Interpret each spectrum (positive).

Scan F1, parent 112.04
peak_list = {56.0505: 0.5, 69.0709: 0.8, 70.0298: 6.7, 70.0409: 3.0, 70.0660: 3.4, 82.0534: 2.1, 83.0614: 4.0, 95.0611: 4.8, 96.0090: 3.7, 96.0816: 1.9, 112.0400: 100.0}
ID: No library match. Formula: undetermined. Low-mass fragments fit 96.0090 C4H2NO2+, 70.0298 C3H4NO+, 56.0505 C3H6N+. Eluted at 3.0 min.

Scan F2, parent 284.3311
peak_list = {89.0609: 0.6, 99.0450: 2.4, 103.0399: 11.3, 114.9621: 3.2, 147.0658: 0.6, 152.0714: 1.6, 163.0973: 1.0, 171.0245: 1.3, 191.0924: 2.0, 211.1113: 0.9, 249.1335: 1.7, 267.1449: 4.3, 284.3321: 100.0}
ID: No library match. Formula: undetermined. Eluted at 3.7 min.

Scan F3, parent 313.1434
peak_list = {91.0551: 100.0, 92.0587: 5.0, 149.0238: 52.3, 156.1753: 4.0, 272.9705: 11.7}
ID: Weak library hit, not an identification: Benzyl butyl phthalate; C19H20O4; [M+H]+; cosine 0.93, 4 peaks. Formula: undetermined. Low-mass fragments fit 91.0551 C7H7+. Possible markers: 91.0551 (benzyl or tropylium). Eluted at 3.8 min.

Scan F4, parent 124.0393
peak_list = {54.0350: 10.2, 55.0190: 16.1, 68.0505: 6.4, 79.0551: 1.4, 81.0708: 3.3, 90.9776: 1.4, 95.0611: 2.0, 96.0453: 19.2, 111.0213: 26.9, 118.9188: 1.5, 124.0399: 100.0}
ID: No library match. Formula: undetermined. Low-mass fragments fit 96.0453 C5H6NO+, 68.0505 C4H6N+. Eluted at 4.0 min.

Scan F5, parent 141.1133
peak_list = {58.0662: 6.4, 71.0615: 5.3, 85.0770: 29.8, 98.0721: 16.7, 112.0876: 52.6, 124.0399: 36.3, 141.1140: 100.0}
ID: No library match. Formula: undetermined. Low-mass fragments fit 85.0770 C4H9N2+, 71.0615 C3H7N2+, 58.0662 C3H8N+. Eluted at 4.1 min.

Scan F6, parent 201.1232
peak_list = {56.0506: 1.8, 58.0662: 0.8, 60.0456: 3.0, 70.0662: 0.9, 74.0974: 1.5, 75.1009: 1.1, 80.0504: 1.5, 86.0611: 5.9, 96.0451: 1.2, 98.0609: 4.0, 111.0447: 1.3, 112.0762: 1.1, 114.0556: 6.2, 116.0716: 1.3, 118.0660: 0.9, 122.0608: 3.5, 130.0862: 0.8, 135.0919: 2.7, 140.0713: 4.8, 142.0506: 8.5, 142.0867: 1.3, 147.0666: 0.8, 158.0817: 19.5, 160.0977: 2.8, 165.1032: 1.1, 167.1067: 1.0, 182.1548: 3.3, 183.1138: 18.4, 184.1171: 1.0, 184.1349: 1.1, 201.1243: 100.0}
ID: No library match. Formula: undetermined. Low-mass fragments fit 160.0977 C7H14NO3+, 142.0506 C6H8NO3+, 140.0713 C7H10NO2+, 135.0919 C8H11N2+, 116.0716 C5H10NO2+, 114.0556 C5H8NO2+, 112.0762 C6H10NO+, 111.0447 C6H7O2+, 98.0609 C5H8NO+, 96.0451 C5H6NO+, 86.0611 C4H8NO+, 80.0504 C5H6N+, 74.0974 C4H12N+. Eluted at 4.2 min.

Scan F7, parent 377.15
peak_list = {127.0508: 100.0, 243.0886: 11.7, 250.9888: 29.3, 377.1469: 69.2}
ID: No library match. Formula: undetermined. Low-mass fragments fit 127.0508 C5H7N2O2+. Eluted at 4.7 min.

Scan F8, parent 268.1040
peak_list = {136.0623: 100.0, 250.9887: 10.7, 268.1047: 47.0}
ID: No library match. Formula: undetermined. Eluted at 4.9 min.

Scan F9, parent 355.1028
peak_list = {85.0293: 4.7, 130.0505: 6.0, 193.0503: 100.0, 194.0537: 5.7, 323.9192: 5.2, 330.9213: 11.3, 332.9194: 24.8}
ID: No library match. Formula: undetermined. Low-mass fragments fit 130.0505 C5H8NO3+. Eluted at 5.4 min.

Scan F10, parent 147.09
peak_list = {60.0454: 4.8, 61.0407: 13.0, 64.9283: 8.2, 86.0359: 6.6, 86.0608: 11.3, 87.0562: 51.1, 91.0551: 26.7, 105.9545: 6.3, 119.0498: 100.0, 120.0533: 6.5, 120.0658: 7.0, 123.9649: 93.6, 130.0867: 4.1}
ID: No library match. Formula: undetermined. Low-mass fragments fit 120.0658 C4H10NO3+, 87.0562 C3H7N2O+, 86.0608 C4H8NO+. Eluted at 5.7 min.

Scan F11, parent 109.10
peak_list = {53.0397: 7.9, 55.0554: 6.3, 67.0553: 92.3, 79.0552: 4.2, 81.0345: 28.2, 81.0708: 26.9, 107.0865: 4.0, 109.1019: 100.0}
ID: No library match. Formula: undetermined. Eluted at 6.2 min.

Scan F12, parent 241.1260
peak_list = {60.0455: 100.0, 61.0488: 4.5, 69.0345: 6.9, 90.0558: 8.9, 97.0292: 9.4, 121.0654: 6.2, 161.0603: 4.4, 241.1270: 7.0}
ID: Best ion formula, uncertain: C12H18NO4+. What was isolated is the M+1 isotope of that ion. Estimated probability 0.62. Eluted at 6.4 min.

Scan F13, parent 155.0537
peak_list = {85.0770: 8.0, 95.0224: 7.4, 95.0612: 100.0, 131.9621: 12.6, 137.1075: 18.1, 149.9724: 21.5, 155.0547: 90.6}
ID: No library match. Formula: undetermined. Low-mass fragments fit 95.0612 C5H7N2+. Eluted at 6.6 min.

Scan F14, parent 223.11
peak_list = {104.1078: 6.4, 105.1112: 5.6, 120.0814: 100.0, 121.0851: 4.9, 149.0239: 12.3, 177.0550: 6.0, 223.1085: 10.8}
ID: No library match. Formula: undetermined. Low-mass fragments fit 120.0814 C8H10N+, 104.1078 C5H14NO+. Possible markers: 120.0814 (phenylalanine immonium). Eluted at 6.8 min.

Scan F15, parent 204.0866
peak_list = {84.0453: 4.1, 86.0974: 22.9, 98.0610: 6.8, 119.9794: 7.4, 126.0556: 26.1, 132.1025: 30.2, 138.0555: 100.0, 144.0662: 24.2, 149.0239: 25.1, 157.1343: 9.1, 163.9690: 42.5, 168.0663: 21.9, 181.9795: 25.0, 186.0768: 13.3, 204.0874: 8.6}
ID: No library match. Formula: undetermined. Low-mass fragments fit 144.0662 C6H10NO3+, 126.0556 C6H8NO2+, 98.0610 C5H8NO+, 86.0974 C5H12N+. Possible markers: 86.0974 (leucine or isoleucine immonium). Eluted at 7.5 min.

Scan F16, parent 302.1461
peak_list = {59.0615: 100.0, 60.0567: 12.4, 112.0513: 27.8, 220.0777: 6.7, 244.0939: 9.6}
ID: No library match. Formula: undetermined. Low-mass fragments fit 59.0615 C2H7N2+. Eluted at 7.5 min.

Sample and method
Organism or sample type: Avena barbata
MS platform: Q Exactive
Preparation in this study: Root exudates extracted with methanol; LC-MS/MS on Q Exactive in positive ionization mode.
Time: 6 weeks
Method: positive mode, MS/MS, Q Exactive
Setting: hydroponic culture
Material: root exudate
Extract: methanol
Title: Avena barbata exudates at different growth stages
